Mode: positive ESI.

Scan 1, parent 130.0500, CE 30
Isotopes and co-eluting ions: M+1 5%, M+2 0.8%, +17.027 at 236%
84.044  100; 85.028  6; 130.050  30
Composition C5H8NO3+; not identified further. Confidence 1.00. tR 8.5 min.
Assigned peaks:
- 84.044: C4H6NO+
- 85.028: C4H5O2+
- 130.050: C5H8NO3+ (precursor)
Possible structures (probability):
- glutamic acid, NC(CCC(=O)O)C(=O)O as [M+H-H2O]+ 0.30
- Pyroglutamic acid, O=C1CCC(C(=O)O)N1 as [M+H]+ 0.05
- 4-Oxoproline, O=C1CNC(C(=O)O)C1 as [M+H]+ 0.03
- none of these 0.62

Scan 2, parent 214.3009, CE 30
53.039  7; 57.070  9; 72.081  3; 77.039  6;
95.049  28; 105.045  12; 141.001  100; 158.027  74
No formula scored well. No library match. The spectrum may be mixed. tR 8.5 min.

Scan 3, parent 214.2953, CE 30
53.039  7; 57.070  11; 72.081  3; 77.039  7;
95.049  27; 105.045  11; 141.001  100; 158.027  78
No formula scored well. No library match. tR 8.5 min.

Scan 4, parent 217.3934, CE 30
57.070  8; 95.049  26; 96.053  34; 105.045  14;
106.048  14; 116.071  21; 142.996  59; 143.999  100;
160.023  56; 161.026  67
No formula scored well. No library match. tR 8.5 min.

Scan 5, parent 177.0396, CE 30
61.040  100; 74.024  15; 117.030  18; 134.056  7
Best ion formula, uncertain: C6H9O6+. This spectrum alone may not be enough to confirm it. Some main peaks are unassigned, so the spectrum may be mixed. The spectrum may be mixed. tR 8.5 min.

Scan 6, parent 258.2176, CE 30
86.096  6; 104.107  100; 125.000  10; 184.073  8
Low-mass fragments fit 104.107 C5H14NO+, 86.096 C5H12N+. Commonly read as 104.107 (choline), though other structures fit. Tentative formulas, best first: C13H28N3O2+ 0.28. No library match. The spectrum may be mixed. tR 8.6 min.

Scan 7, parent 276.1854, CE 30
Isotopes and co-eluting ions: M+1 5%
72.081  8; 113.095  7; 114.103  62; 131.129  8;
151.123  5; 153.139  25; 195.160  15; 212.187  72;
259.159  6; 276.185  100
Best ion formula, uncertain: C11H26N5OS+. Confidence 0.68. tR 8.6 min.
Assigned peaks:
- 72.081: C4H10N+
- 114.103: C5H12N3+
- 131.129: C5H15N4+
- 151.123: C9H15N2+
- 153.139: C9H17N2+
- 195.160: C10H19N4+
- 212.187: C10H22N5+
- 259.159: C11H23N4OS+
- 276.185: C11H26N5OS+ (precursor)

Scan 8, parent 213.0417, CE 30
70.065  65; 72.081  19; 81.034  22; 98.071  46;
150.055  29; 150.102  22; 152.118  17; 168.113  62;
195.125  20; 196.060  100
Low-mass fragments fit 81.034 C5H5O+, 70.065 C4H8N+. Commonly read as 70.065 (proline immonium), though other structures fit. No formula scored well. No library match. tR 8.6 min.

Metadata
Source: Arabidopsis thaliana
MS platform: Thermo Q Exactive HF hybrid Orbitrap
Material: plant tissue
Method: HILIC amide, positive mode
Data set: Arabidopsis Nit1 knockout metabolomics
Repository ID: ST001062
